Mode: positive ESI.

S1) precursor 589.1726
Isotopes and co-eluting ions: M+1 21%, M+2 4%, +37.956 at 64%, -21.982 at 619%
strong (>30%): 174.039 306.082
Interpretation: [2M+Na]+ of C10H13N5O5; a weak lead is Guanosine, Nc1nc2c(ncn2C2OC(CO)C(O)C2O)c(=O)[nH]1 or something close to it. Another ion of the same compound would help confirm this. Retention time: 4.9 min. Collision energy 35.
Peak formulas, by exact mass: 174.039: C5H5N5NaO+

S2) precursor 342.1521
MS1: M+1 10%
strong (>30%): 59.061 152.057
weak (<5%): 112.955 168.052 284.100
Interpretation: Candidate ion formulas, none certain: C12H28N3O4S2+ (score 0.43, explains 77%). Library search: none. Retention time: 4.9 min. Collision energy 35.

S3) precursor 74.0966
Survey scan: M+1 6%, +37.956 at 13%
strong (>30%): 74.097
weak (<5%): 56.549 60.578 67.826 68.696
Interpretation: The ion is C4H12N+. This scan alone may not settle the call. Retention time: 4.9 min. Collision energy 35.

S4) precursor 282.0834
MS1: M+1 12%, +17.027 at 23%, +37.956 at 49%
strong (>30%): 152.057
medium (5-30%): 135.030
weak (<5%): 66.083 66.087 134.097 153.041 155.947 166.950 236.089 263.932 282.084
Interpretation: C10H12N5O5+; most likely C10H11N5O5 as [M+H]+. No structure assigned. Retention time: 4.9 min. Collision energy 35.
Peak formulas, by exact mass: 282.084: precursor | 153.041: C5H5N4O2+ loss of C5H7NO3 | 152.057: C5H6N5O+ loss of C5H6O4
Structure candidates for C10H11N5O5 [M+H]+, most likely first: N=C1N=C2C(=NCN2C(C=O)OC(C=O)CO)C(=O)N1 0.10 | Nc1nc2c(ncn2C2OC(C=O)C(O)C2O)c(=O)[nH]1 0.08 | something else 0.82

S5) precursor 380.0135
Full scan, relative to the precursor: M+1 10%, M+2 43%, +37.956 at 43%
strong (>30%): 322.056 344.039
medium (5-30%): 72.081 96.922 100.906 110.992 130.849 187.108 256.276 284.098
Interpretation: Losses from the precursor: HCl to 344.039. Formula: undetermined. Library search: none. Retention time: 4.9 min. Collision energy 35.

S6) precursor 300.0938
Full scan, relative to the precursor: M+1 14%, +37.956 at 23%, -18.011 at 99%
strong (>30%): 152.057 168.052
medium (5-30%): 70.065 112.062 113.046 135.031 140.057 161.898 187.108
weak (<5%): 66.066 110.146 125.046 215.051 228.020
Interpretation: [M+H]+ of C10H13N5O6; best candidate, uncertain: 8-hydroxyguanosine, Nc1nc2c([nH]c(=O)n2C2OC(CO)C(O)C2O)c(=O)[nH]1. Likely class: Purine nucleosides. Retention time: 4.9 min. Collision energy 35.
Peak formulas, by exact mass: 168.052: C5H6N5O2+ loss of C5H8O4 | 152.057: C5H6N5O+ loss of C5H8O5 | 135.031: C5H3N4O+ loss of C5H11NO5 | 125.046: C4H5N4O+ loss of C6H9NO5 | 70.065: C4H8N+
Structure candidates for C10H13N5O6 [M+H]+, most likely first: 8-hydroxyguanosine, Nc1nc2c([nH]c(=O)n2C2OC(CO)C(O)C2O)c(=O)[nH]1 0.55 | Nc1[nH]c(=O)nc2c1[nH]c(=O)n2C1OC(CO)C(O)C1O 0.06 | Nc1nc2c(ncn2OC2OC(CO)C(O)C2O)c(=O)[nH]1 0.04 | NC1=NC(=O)C2(O)N=CN(C3OC(CO)C(O)C3O)C2=N1 0.04 | something else 0.31

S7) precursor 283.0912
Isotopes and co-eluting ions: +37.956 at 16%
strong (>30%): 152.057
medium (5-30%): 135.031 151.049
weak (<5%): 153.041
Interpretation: Losses from the precursor: C5H8O4 to 151.049. Formula: undetermined. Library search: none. Retention time: 4.9 min. Collision energy 35.

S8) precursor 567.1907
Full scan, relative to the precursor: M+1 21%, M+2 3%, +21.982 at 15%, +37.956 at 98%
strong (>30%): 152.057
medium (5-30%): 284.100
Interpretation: The ion is C20H27N10O10+. Retention time: 4.9 min. Collision energy 35.
Peak formulas, by exact mass: 284.100: C10H14N5O5+ | 152.057: C5H6N5O+
Structure candidates for C10H13N5O5 [2M+H]+, most likely first: Guanosine, Nc1nc2c(ncn2C2OC(CO)C(O)C2O)c(=O)[nH]1 0.30 | Crotonoside, Nc1nc(O)nc2c1ncn2C1OC(CO)C(O)C1O 0.03 | something else 0.67

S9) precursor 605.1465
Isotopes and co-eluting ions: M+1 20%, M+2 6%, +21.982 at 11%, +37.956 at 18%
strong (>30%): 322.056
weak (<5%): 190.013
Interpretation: The ion is C20H26KN10O10+. Another ion of the same compound would help confirm this. Retention time: 4.9 min. Collision energy 35.

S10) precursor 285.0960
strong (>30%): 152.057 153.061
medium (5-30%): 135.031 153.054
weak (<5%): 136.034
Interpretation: Formula: undetermined. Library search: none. The spectrum may be mixed. Retention time: 5.0 min. Collision energy 35.

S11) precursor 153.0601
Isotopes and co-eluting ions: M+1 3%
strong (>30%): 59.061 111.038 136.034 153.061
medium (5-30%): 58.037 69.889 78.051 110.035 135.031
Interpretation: The ion is C5H6N5O+. The selected precursor is its M+1 isotope peak. Retention time: 5.0 min. Collision energy 35.

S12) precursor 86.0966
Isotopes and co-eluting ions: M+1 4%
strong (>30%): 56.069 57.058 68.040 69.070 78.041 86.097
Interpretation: C5H12N+; most likely C5H11N as [M+H]+. No structure assigned. Retention time: 5.0 min. Collision energy 35.

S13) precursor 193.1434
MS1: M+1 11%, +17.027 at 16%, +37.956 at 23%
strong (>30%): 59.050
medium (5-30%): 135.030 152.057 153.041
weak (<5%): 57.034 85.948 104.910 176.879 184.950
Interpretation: C9H21O4+; most likely C9H20O4 as [M+H]+. No structure assigned. Likely class: Organooxygen compounds. Retention time: 5.0 min. Collision energy 35.
Peak formulas, by exact mass: 59.050: C3H7O+ loss of C6H14O3 | 57.034: C3H5O+ loss of C6H16O3
Structure candidates for C9H20O4 [M+H]+, most likely first: 2-[2-(2-hydroxypropoxy)propoxy]propan-1-ol, CC(O)COC(C)COC(C)CO 0.09 | 1-[2-(2-hydroxypropoxy)propoxy]propan-2-ol, CC(O)COCC(C)OCC(C)O 0.04 | something else 0.87

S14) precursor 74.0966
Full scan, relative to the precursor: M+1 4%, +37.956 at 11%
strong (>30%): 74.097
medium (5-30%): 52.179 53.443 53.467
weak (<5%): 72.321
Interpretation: The ion is C4H12N+. This scan alone may not settle the call. Retention time: 5.0 min. Collision energy 35.

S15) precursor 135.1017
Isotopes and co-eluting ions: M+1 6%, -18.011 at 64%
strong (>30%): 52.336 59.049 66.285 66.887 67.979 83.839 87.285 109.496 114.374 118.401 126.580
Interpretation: C6H15O3+; most likely C6H14O3 as [M+H]+. No structure assigned. Much of the strong signal is not assigned to this ion. Retention time: 5.0 min. Collision energy 35.

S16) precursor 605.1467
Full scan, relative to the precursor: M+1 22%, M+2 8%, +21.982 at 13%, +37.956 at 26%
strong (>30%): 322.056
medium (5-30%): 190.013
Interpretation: Tentative composition C20H26KN10O10+. Another ion of the same compound would help confirm this. Retention time: 5.0 min. Collision energy 35.
Peak formulas, by exact mass: 190.013: C5H5KN5O+

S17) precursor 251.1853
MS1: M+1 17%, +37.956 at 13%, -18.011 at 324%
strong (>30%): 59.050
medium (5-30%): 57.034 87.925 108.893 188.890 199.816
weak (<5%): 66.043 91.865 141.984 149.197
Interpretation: [M+H]+ of C12H26O5; best candidate, uncertain: Tetrapropylene glycol, CC(O)COC(C)COC(C)COC(C)CO. Retention time: 5.0 min. Collision energy 35.
Peak formulas, by exact mass: 59.050: C3H7O+ loss of C9H20O4 | 57.034: C3H5O+ loss of C9H22O4
Structure candidates for C12H26O5 [M+H]+, most likely first: Tetrapropylene glycol, CC(O)COC(C)COC(C)COC(C)CO 0.65 | CC(O)COC(C)COCC(C)OCC(C)O 0.04 | something else 0.31

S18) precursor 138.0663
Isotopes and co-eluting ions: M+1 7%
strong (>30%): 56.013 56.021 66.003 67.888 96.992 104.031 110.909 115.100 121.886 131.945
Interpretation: C6H8N3O+; most likely C6H7N3O as [M+H]+. No structure assigned. Much of the strong signal is not assigned to this ion. Retention time: 5.0 min. Collision energy 35.

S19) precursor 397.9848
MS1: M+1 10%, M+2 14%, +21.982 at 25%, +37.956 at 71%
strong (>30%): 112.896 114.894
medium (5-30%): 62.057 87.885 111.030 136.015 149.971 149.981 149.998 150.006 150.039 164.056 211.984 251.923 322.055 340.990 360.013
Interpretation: Likely inorganic or metal-containing ion. Retention time: 5.1 min. Collision energy 35.

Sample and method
Sample origin: Vibrio cholerae
Acquired on: Thermo Fusion Orbitrap
Material: bacterial cells
Strain: N16961 background
Method: hilic pos
Data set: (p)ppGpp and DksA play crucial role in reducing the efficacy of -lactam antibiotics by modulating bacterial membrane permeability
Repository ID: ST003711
